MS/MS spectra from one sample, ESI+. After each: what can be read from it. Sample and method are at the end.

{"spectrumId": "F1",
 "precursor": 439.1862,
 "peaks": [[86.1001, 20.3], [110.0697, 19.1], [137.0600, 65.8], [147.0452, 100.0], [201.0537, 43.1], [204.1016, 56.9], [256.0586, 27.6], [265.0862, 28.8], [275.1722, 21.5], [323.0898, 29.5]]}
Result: No confident match or formula. Elutes at 235 s.

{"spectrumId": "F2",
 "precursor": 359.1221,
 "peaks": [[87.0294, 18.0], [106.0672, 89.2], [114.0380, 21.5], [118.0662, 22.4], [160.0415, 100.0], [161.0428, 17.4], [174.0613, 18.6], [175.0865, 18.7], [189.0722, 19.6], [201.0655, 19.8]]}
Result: Small ions: 118.0662 C8H8N+. Elutes at 243 s.

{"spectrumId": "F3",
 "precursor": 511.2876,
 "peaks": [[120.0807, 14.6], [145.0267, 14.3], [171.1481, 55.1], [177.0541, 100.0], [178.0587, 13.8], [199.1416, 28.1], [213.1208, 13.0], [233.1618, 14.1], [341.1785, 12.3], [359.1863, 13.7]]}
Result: Small ions: 120.0807 C8H10N+. Elutes at 258 s.

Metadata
Organism: Mus musculus
Acquired on: maXis
Run details: background: antibiotic treated (ampicillin, vancomycin, neomycin, metronidazole); method: C18 reverse phase, ESI positive, maXis Impact HD; material: caecum; health: healthy; treatment: vehicle gavage; extract: methanol-water (7:3)
Title: Antibiotic Mice All Tissue
Keywords: Antibiotics, Bile Acids, Mice tissue
